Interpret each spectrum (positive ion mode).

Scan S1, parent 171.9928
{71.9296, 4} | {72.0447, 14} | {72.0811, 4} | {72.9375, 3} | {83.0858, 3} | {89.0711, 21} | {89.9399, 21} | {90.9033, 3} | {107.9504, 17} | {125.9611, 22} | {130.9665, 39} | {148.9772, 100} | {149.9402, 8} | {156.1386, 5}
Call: Reads as inorganic or metal-containing ion. (p = 0.80). Retention 0.7 min.

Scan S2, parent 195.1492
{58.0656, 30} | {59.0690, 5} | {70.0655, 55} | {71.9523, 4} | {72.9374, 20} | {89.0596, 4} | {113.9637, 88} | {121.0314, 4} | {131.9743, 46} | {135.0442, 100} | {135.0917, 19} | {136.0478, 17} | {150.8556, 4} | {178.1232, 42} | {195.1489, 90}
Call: Likely formula C11H15NO ([M+NH4]+, ion C11H19N2O+). Retention 0.7 min.

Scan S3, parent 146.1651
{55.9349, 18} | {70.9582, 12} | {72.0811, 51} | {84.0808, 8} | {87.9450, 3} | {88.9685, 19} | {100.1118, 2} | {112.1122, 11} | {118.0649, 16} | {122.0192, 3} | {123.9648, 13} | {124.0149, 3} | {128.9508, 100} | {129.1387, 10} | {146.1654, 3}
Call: Ion formula C7H20N3+; adduct and structure open. Some main peaks are unassigned, so the spectrum may be mixed. Retention 0.9 min.

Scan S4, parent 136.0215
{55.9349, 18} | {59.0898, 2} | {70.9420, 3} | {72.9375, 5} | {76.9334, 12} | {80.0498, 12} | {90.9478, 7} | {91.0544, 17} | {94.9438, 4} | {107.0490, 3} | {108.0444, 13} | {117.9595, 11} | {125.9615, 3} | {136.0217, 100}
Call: Reads as inorganic or metal-containing ion. This scan alone may not settle the call. (p = 0.78). Retention 0.8 min.

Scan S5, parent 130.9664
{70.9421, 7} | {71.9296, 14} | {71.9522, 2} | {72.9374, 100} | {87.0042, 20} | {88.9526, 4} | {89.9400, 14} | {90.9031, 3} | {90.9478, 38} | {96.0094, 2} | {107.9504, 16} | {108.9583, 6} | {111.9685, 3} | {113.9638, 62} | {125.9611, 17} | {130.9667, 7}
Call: Reads as inorganic or metal-containing ion. (p = 0.80). Retention 0.9 min.

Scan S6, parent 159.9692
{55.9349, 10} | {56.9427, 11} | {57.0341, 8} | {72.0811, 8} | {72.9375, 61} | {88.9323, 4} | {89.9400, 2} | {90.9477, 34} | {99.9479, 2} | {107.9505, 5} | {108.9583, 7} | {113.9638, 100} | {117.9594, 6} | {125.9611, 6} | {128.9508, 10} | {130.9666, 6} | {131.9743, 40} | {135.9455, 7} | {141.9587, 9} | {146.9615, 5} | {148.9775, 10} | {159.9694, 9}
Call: Reads as inorganic or metal-containing ion. (p = 0.80). Retention 0.8 min.

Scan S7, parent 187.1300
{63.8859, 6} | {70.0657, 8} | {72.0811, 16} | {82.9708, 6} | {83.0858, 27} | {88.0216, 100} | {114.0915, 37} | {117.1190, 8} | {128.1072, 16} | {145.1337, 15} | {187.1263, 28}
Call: By mass alone: 145.1337 C7H17N2O+, 128.1072 C7H14NO+, 114.0915 C6H12NO+. Retention 0.7 min.

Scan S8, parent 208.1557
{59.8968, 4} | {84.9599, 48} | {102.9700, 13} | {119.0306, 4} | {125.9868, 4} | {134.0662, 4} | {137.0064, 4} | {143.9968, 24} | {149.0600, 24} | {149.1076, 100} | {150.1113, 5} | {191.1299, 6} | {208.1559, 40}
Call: Tentative composition C10H18N5+. Retention 1.0 min.

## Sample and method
Species: Rattus norvegicus
Acquired on: Q Exactive
Preparation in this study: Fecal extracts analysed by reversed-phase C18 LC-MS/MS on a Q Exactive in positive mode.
Treatment: control diet
Setting: normal light-dark cycle
Material: feces
Study: ONR Primary - Rat - fecal
Keywords: ONR, Stool, metabolomics, sleep, GNPS
